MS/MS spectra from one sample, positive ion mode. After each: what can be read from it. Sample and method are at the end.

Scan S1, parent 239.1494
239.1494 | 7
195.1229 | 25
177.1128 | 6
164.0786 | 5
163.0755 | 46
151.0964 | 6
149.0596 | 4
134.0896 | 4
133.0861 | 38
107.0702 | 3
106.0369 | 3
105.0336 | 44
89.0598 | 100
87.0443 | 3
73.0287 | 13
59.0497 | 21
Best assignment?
Likely pentaethylene glycol, OCCOCCOCCOCCOCCO or a close isomer (C10H22O6, [M+H]+). Class: Organooxygen compounds. Estimated probability 0.73. Eluted at 97 s.
Peak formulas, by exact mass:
- 239.1494: C10H23O6+ (precursor)
- 195.1229: C8H19O5+ loss of C2H4O
- 177.1128: C8H17O4+ loss of C2H6O2
- 151.0964: C6H15O4+ loss of C4H8O2
- 133.0861: C6H13O3+ loss of C4H10O3
- 105.0336: C7H5O+ loss of C3H18O5
- 89.0598: C4H9O2+ loss of C6H14O4
- 73.0287: C3H5O2+ loss of C7H18O4
- 59.0497: C3H7O+ loss of C7H16O5
Candidates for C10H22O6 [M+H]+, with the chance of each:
- pentaethylene glycol, OCCOCCOCCOCCOCCO, p=46%
- something else, p=54%

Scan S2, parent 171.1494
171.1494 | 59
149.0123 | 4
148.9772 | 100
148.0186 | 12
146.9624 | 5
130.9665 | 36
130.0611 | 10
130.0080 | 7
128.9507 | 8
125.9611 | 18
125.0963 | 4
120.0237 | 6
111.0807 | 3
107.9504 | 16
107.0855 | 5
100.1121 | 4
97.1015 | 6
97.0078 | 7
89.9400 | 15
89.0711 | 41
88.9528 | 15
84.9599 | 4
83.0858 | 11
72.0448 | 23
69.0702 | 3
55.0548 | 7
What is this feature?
Ion formula probably C9H19N2O+. Much of the strong signal is not assigned to this ion. Eluted at 92 s.

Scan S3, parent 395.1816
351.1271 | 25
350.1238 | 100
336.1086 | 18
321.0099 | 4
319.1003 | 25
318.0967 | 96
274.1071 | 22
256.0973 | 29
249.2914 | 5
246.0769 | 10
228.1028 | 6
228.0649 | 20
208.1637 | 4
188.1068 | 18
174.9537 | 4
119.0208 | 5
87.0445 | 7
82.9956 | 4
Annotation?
Precursor loses C2H7N to 350.1238, C3H9N to 336.1086. Small ions: 87.0445 C4H7O2+. Eluted at 95 s.

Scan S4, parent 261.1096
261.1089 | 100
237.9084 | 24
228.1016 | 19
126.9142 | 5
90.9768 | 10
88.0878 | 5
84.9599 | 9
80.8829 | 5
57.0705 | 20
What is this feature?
Ion formula probably C13H18NaO4+. This scan alone may not settle the call. Eluted at 86 s.

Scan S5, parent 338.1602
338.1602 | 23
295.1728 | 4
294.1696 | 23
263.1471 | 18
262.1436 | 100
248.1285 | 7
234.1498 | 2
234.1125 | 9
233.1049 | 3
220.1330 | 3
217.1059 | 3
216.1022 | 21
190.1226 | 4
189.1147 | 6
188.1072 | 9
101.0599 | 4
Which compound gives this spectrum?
Ion formula probably C17H24NO6+. Estimated probability 0.85. Eluted at 98 s.
Peak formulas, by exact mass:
- 338.1602: C17H24NO6+ (precursor)
- 294.1696: C16H24NO4+ loss of CO2
- 262.1436: C15H20NO3+ loss of C2H4O3
- 248.1285: C14H18NO3+ loss of C3H6O3
- 234.1125: C13H16NO3+ loss of C4H8O3
- 216.1022: C13H14NO2+ loss of C4H10O4
- 188.1072: C12H14NO+ loss of C5H10O5

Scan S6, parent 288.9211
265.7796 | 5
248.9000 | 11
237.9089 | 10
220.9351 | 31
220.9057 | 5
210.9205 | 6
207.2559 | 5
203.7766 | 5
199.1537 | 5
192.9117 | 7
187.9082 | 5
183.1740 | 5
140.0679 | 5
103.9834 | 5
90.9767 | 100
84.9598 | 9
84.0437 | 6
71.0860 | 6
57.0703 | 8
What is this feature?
Reads as inorganic or metal-containing ion. Estimated probability 0.80. Eluted at 94 s.

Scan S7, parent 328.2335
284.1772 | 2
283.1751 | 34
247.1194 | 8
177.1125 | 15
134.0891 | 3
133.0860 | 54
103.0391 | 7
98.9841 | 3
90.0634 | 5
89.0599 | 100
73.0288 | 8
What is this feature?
Tentatively CCOCCOCCOCCOCCOCCOCCO (C14H30O7, [M+NH4]+). Class: Organooxygen compounds. Estimated probability 0.61. Eluted at 95 s.
Peak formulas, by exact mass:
- 283.1751: C12H27O7+ loss of C2H7N
- 177.1125: C8H17O4+ loss of C6H17NO3
- 133.0860: C6H13O3+ loss of C8H21NO4
- 103.0391: C4H7O3+
- 89.0599: C4H9O2+
- 73.0288: C3H5O2+
Candidates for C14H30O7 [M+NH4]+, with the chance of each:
- CCOCCOCCOCCOCCOCCOCCO, p=61%
- something else, p=39%

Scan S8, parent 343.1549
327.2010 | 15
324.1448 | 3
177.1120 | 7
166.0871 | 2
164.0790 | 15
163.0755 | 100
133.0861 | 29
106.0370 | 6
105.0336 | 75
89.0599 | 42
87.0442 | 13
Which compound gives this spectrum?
Tentatively Di(propylene glycol) dibenzoate, CC(COCC(C)OC(=O)c1ccccc1)OC(=O)c1ccccc1 (C20H22O5, [M+H]+). Class: Benzene and substituted derivatives. Estimated probability 0.58. Eluted at 88 s.
Peak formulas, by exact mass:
- 163.0755: C10H11O2+ loss of C10H12O3
- 105.0336: C7H5O+
- 87.0442: C4H7O2+
Candidates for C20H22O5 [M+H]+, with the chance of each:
- Di(propylene glycol) dibenzoate, CC(COCC(C)OC(=O)c1ccccc1)OC(=O)c1ccccc1, p=58%
- 2-(2-benzoyloxypropoxy)propyl benzoate, CC(COC(=O)c1ccccc1)OCC(C)OC(=O)c1ccccc1, p=11%
- 3-(3-benzoyloxypropoxy)propyl benzoate, O=C(OCCCOCCCOC(=O)c1ccccc1)c1ccccc1, p=10%
- 2-(1-benzoyloxypropan-2-yloxy)propyl benzoate, CC(COC(=O)c1ccccc1)OC(C)COC(=O)c1ccccc1, p=9%
- something else, p=12%

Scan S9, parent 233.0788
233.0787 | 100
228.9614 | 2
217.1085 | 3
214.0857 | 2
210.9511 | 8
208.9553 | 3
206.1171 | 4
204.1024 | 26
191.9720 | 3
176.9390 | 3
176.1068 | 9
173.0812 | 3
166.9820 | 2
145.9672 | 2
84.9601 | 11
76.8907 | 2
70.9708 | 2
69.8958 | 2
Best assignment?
Reads as inorganic or metal-containing ion. This scan alone may not settle the call. Estimated probability 0.78. Eluted at 93 s.

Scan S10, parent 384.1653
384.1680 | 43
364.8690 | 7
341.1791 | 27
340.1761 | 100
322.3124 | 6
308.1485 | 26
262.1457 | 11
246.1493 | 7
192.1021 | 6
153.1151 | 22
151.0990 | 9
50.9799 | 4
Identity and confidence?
Tentative formulas, best first: C18H26NO8+, score 0.48. Precursor loses CO2 to 340.1761. Eluted at 98 s.

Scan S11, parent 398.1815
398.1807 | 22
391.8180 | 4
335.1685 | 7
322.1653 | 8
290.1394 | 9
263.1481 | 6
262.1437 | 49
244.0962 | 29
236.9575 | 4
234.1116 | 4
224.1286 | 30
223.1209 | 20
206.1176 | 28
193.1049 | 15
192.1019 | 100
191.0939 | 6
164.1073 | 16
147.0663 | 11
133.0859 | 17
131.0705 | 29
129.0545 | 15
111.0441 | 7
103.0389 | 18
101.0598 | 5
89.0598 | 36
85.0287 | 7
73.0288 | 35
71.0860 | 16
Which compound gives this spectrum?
Ion formula probably C19H28NO8+. Estimated probability 0.75. Eluted at 98 s.
Peak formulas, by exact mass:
- 398.1807: C19H28NO8+ (precursor)
- 322.1653: C17H24NO5+ loss of C2H4O3
- 290.1394: C16H20NO4+ loss of C3H8O4
- 262.1437: C15H20NO3+ loss of C4H8O5
- 244.0962: C11H16O6+•
- 234.1116: C13H16NO3+ loss of C6H12O5
- 224.1286: C12H18NO3+ loss of C7H10O5
- 223.1209: C12H17NO3+•
- 206.1176: C12H16NO2+ loss of C7H12O6
- 192.1019: C11H14NO2+
- 164.1073: C10H14NO+
- 147.0663: C6H11O4+
- 133.0859: C6H13O3+
- 131.0705: C6H11O3+
- 129.0545: C6H9O3+
- 111.0441: C6H7O2+
- 103.0389: C4H7O3+
- 101.0598: C5H9O2+
- 89.0598: C4H9O2+
- 85.0287: C4H5O2+
- 73.0288: C3H5O2+
- 71.0860: C5H11+

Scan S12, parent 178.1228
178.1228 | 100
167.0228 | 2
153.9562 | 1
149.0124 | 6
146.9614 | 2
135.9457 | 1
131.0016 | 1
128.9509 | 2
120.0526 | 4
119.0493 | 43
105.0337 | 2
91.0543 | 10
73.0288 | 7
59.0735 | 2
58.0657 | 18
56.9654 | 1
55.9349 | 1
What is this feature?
C11H16NO+; most likely C11H16NO as [M]+. No structure assigned. Estimated probability 0.83. Eluted at 97 s.
Peak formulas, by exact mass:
- 178.1228: C11H16NO+ (precursor)
- 119.0493: C8H7O+ loss of C3H9N
- 91.0543: C7H7+ loss of C4H9NO
- 58.0657: C3H8N+ loss of C8H8O
Candidates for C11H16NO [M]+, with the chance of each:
- trimethyl(phenacyl)azanium, C[N+](C)(C)CC(=O)c1ccccc1, p=52%
- something else, p=48%

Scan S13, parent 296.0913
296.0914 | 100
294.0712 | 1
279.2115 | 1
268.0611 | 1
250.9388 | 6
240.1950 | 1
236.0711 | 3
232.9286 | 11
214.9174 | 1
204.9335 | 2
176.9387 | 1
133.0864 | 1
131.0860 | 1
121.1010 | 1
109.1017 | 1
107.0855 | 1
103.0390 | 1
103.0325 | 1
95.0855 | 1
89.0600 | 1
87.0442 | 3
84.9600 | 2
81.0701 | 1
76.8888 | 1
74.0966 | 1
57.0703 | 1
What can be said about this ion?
Precursor loses C2H4 to 268.0611, C2H4O2 to 236.0711. Small ions: 131.0860 C10H11+, 121.1010 C9H13+, 109.1017 C8H13+, 107.0855 C8H11+, 103.0390 C4H7O3+, 95.0855 C7H11+, 89.0600 C4H9O2+, 87.0442 C4H7O2+, 81.0701 C6H9+, 74.0966 C4H12N+, 57.0703 C4H9+. Eluted at 97 s.

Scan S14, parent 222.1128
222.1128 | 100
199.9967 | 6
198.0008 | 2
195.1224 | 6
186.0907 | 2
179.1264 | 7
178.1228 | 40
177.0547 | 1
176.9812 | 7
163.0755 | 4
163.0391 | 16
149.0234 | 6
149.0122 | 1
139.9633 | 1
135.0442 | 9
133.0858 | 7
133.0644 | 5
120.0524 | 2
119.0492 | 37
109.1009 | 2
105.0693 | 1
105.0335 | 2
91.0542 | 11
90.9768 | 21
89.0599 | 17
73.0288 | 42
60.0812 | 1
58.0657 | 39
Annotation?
Ion formula probably C12H16NO3+. Estimated probability 0.61. Eluted at 90 s.
Peak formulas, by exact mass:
- 222.1128: C12H16NO3+ (precursor)
- 186.0907: C12H12NO+ loss of 2 H2O
- 178.1228: C11H16NO+ loss of CO2
- 163.0755: C10H11O2+ loss of C2H5NO
- 163.0391: C9H7O3+ loss of C3H9N
- 149.0234: C8H5O3+ loss of C4H11N
- 135.0442: C8H7O2+ loss of C4H9NO
- 133.0644: C9H9O+ loss of C3H7NO2
- 119.0492: C8H7O+ loss of C4H9NO2
- 105.0335: C7H5O+ loss of C5H11NO2
- 91.0542: C7H7+ loss of C5H9NO3
- 73.0288: C3H5O2+ loss of C9H11NO
- 58.0657: C3H8N+ loss of C9H8O3

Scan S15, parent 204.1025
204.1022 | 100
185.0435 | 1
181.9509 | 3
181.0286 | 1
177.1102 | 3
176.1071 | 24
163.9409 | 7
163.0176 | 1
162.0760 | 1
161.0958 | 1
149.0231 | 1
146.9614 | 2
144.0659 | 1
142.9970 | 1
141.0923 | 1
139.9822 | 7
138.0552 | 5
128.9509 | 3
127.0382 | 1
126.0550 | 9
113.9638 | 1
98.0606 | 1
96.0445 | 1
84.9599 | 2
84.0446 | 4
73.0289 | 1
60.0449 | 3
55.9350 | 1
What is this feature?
Ion formula C12H14NO2+; adduct and structure open. This scan alone may not settle the call. Estimated probability 0.97. Eluted at 87 s.
Peak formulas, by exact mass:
- 204.1022: C12H14NO2+ (precursor)
- 176.1071: C11H14NO+ loss of CO
- 138.0552: C7H8NO2+ loss of C5H6
- 126.0550: C6H8NO2+ loss of C6H6
- 84.0446: C4H6NO+ loss of C8H8O
- 73.0289: C3H5O2+ loss of C9H9N
- 60.0449: C2H6NO+ loss of C10H8O

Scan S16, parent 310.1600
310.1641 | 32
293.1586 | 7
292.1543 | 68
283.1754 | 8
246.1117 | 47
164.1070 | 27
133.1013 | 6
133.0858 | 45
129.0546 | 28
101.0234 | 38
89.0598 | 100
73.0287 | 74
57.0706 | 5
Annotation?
Small ions: 133.1013 C10H13+, 101.0234 C4H5O3+, 89.0598 C4H9O2+, 73.0287 C3H5O2+, 57.0706 C4H9+. Eluted at 90 s.

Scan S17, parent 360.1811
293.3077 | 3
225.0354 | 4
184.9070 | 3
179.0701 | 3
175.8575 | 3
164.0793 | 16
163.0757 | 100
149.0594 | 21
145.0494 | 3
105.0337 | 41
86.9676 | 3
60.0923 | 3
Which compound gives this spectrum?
Tentatively Di(propylene glycol) dibenzoate, CC(COCC(C)OC(=O)c1ccccc1)OC(=O)c1ccccc1 (C20H22O5, [M+NH4]+). Class: Benzene and substituted derivatives. Estimated probability 0.61. Eluted at 88 s.
Peak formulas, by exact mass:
- 163.0757: C10H11O2+ loss of C10H15NO3
- 149.0594: C9H9O2+
- 105.0337: C7H5O+
Candidates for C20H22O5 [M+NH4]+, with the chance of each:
- Di(propylene glycol) dibenzoate, CC(COCC(C)OC(=O)c1ccccc1)OC(=O)c1ccccc1, p=61%
- 2-(2-benzoyloxypropoxy)propyl benzoate, CC(COC(=O)c1ccccc1)OCC(C)OC(=O)c1ccccc1, p=14%
- 2-(1-benzoyloxypropan-2-yloxy)propyl benzoate, CC(COC(=O)c1ccccc1)OC(C)COC(=O)c1ccccc1, p=6%
- 3-(3-benzoyloxypropoxy)propyl benzoate, O=C(OCCCOCCCOC(=O)c1ccccc1)c1ccccc1, p=4%
- something else, p=15%

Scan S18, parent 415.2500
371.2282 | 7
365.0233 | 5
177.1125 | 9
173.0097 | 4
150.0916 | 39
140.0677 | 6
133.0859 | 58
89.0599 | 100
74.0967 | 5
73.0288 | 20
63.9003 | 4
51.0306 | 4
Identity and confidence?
Small ions: 89.0599 C4H9O2+, 74.0967 C4H12N+, 73.0288 C3H5O2+. Eluted at 96 s.

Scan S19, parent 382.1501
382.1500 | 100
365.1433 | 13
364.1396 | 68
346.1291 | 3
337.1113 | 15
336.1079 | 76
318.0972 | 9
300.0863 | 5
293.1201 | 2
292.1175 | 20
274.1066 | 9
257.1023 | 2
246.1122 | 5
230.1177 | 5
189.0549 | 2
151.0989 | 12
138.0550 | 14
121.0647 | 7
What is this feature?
C18H24NO8+; most likely C18H23NO8 as [M+H]+. No structure assigned. Estimated probability 0.85. Eluted at 93 s.
Peak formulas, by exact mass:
- 382.1500: C18H24NO8+ (precursor)
- 364.1396: C18H22NO7+ loss of H2O
- 346.1291: C18H20NO6+ loss of 2 H2O
- 336.1079: C16H18NO7+ loss of C2H6O
- 318.0972: C16H16NO6+ loss of C2H8O2
- 300.0863: C16H14NO5+ loss of C2H10O3
- 292.1175: C15H18NO5+ loss of C3H6O3
- 274.1066: C15H16NO4+ loss of C3H8O4
- 246.1122: C14H16NO3+ loss of C4H8O5
- 230.1177: C14H16NO2+ loss of C4H8O6
- 151.0989: C9H13NO+•
- 138.0550: C7H8NO2+
- 121.0647: C8H9O+

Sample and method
Sample origin: Homo sapiens
MS platform: Q Exactive
Extract: ethanol-water (9:1)
Run type: standard
Method: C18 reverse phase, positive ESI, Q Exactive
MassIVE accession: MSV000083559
